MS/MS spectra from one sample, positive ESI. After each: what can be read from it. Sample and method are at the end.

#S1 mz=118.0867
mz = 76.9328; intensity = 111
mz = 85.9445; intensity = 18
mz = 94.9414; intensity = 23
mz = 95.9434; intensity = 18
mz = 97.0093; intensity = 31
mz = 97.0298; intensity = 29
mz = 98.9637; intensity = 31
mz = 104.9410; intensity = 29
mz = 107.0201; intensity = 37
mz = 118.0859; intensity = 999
Composition C5H12NO2+; not identified further. This scan alone may not settle the call. It comes off at 393 s.

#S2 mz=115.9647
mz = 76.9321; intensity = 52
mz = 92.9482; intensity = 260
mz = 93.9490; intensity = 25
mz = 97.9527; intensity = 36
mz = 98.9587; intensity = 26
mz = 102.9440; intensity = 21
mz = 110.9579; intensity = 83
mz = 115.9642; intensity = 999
Reads as inorganic or metal-containing ion. It comes off at 418 s.

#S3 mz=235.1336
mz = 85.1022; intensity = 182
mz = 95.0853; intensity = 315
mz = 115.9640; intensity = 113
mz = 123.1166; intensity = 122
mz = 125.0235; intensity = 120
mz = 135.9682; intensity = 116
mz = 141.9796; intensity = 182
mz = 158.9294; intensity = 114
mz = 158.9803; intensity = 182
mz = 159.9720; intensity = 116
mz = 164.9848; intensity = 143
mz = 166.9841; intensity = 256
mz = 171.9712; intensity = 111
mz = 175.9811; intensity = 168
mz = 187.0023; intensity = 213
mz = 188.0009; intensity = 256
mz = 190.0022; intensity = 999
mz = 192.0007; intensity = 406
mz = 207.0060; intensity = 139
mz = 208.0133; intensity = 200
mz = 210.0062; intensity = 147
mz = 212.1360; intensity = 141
Best ion formula, uncertain: C14H19O3+. Some main peaks are unassigned, so the spectrum may be mixed. It comes off at 403 s.

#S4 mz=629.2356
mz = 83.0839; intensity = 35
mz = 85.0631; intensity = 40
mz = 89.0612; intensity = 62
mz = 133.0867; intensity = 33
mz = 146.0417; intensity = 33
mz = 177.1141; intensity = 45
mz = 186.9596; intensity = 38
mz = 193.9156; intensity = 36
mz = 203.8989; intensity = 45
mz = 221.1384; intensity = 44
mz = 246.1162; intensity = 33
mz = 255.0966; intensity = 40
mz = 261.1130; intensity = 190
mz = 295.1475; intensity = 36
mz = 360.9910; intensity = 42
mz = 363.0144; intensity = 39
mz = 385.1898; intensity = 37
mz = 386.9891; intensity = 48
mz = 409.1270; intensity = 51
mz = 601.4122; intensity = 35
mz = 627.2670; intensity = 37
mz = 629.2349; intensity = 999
Low-mass fragments fit 133.0867 C6H13O3+. No confident formula. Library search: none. It comes off at 392 s.

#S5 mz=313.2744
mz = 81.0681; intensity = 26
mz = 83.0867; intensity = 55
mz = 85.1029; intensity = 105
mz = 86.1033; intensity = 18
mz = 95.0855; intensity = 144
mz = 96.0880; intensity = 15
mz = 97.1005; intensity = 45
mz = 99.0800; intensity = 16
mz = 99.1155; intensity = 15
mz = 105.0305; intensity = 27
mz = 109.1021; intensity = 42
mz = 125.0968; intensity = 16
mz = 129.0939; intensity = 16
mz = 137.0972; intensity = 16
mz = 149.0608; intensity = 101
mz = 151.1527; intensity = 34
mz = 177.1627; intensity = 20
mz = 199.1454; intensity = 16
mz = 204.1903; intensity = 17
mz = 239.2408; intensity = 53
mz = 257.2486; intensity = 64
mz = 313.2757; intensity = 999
Composition C19H37O3+; not identified further. This scan alone may not settle the call. It comes off at 397 s.

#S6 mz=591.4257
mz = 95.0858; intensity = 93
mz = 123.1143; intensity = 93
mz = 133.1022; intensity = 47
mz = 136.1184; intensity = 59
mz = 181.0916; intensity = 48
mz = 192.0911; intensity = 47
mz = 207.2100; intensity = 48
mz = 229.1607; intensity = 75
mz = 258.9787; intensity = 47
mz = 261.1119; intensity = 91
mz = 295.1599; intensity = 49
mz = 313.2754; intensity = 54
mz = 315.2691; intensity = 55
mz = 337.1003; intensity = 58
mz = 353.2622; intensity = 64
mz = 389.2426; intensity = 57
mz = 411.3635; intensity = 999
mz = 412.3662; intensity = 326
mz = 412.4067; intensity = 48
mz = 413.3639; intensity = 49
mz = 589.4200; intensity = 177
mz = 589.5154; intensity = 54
Composition C35H59O7+; not identified further. This scan alone may not settle the call. It comes off at 407 s.
Assigned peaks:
95.0858 C7H11+
133.1022 C10H13+
229.1607 C16H21O+
313.2754 C19H37O3+
315.2691 C22H35O+
411.3635 C29H47O+
413.3639 C25H49O4+

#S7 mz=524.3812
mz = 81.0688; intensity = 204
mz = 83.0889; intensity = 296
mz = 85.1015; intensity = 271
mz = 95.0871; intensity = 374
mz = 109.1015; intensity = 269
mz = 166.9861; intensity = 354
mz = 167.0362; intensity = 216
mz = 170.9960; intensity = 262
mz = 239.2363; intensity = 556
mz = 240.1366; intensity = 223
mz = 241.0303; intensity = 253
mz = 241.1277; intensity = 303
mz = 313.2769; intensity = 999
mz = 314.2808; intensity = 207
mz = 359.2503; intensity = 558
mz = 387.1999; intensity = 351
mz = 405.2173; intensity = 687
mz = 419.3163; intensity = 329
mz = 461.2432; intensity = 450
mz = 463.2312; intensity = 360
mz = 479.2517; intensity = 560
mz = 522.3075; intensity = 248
Low-mass fragments fit 109.1015 C8H13+, 85.1015 C6H13+. No confident formula. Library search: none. It comes off at 404 s.

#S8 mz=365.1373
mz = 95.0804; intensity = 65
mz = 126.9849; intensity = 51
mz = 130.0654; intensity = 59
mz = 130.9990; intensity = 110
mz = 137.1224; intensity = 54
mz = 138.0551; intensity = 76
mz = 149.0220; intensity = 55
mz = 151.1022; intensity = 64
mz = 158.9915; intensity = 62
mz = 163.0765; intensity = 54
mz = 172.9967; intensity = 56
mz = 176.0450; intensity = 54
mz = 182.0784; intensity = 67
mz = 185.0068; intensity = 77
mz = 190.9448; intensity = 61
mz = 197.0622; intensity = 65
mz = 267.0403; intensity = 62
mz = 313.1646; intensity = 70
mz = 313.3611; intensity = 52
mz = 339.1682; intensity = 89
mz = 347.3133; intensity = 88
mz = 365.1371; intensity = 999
Best ion formula, uncertain: C20H22NaO5+. This scan alone may not settle the call. It comes off at 392 s.

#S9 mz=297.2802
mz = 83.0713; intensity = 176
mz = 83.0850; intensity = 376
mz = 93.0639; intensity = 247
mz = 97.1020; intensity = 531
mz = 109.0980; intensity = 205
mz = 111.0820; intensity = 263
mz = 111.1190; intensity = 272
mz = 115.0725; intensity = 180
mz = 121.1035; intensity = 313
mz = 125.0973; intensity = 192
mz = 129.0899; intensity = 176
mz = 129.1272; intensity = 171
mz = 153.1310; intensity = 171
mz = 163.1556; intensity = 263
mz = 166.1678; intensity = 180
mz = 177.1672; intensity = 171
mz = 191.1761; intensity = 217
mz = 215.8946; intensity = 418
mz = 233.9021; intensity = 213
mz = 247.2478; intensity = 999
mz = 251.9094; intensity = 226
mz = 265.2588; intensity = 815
Composition C19H37O2+; not identified further. Some main peaks are unassigned, so the spectrum may be mixed. It comes off at 418 s.

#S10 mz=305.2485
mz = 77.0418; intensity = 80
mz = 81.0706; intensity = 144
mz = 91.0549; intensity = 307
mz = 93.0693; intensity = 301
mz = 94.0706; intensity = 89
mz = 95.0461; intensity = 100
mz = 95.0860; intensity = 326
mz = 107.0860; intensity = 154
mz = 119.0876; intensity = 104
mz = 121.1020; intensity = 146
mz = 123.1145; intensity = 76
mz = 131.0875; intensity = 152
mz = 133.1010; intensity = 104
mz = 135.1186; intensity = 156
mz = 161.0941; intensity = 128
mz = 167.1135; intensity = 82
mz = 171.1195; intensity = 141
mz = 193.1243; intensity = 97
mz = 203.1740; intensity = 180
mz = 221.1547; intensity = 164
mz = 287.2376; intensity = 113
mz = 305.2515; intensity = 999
Neutral losses: H2O to 287.2376. Low-mass fragments fit 121.1020 C9H13+, 107.0860 C8H11+, 95.0860 C7H11+, 91.0549 C7H7+, 81.0706 C6H9+. No confident formula. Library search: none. It comes off at 409 s.

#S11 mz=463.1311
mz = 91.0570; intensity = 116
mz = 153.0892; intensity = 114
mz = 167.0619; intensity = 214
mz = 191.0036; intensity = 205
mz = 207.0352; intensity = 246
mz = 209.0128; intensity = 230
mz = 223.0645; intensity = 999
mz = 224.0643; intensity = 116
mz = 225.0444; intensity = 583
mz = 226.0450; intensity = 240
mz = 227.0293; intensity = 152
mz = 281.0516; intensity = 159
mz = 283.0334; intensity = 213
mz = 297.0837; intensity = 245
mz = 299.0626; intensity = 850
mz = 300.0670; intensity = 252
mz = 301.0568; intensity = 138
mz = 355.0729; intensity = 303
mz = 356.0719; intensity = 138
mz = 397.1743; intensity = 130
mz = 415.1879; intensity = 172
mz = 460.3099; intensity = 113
No confident formula. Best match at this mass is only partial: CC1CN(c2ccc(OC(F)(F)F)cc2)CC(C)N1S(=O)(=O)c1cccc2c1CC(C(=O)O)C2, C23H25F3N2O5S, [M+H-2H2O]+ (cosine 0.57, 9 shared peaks). It comes off at 395 s.

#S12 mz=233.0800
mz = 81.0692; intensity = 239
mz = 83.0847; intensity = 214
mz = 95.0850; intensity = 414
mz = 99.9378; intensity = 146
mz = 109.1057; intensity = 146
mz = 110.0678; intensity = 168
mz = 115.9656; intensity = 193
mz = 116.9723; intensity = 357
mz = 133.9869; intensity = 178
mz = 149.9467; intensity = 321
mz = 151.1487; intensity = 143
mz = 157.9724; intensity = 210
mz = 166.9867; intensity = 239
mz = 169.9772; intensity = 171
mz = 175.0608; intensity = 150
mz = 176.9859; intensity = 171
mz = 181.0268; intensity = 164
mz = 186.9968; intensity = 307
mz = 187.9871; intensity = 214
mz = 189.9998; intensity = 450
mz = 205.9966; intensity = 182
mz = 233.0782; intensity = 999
No confident formula. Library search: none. It comes off at 404 s.

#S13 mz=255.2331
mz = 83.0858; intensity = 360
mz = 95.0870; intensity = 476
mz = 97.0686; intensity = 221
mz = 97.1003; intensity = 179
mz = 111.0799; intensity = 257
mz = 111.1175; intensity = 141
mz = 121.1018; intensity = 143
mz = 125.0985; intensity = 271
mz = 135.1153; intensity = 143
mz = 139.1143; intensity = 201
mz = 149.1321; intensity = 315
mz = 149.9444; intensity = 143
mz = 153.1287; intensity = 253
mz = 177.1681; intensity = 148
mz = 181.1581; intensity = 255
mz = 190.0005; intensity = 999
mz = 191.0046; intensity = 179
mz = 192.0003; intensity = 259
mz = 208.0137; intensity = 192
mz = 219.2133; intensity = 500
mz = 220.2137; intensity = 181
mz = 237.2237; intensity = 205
Composition C16H31O2+; not identified further. Some main peaks are unassigned, so the spectrum may be mixed. It comes off at 402 s.

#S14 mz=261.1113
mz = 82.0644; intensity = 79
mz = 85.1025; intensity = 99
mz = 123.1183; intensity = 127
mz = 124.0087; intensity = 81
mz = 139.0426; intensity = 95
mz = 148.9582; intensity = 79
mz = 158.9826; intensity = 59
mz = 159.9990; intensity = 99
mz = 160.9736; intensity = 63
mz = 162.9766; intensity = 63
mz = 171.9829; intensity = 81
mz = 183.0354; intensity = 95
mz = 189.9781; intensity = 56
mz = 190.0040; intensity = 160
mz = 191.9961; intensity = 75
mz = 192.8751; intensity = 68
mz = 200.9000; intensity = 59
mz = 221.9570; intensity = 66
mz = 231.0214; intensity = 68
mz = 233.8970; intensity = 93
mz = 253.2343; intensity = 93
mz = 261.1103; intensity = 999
Best ion formula, uncertain: C13H18NaO4+. This scan alone may not settle the call. It comes off at 420 s.

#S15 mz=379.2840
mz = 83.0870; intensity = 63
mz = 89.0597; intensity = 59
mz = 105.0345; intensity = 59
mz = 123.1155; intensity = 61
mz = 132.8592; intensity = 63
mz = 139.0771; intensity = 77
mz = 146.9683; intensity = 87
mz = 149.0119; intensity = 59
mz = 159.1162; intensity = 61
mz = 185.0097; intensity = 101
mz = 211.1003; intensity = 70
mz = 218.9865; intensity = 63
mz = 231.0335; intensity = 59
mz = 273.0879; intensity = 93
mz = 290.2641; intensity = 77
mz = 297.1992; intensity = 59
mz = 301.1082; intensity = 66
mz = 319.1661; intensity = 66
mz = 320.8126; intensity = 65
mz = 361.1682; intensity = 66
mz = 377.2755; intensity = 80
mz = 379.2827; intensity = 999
Composition C21H40NaO4+; not identified further. This ion alone may not settle the call. It comes off at 410 s.

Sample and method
Organism: Homo sapiens
MS platform: maXis
Extract: ethanol extraction
Clinical group: rotavirus vaccine non-responder
Material: stool
Recent antibiotic use: Never
Title: CMI - UVA Fecal Metabolomics 10.11.2018
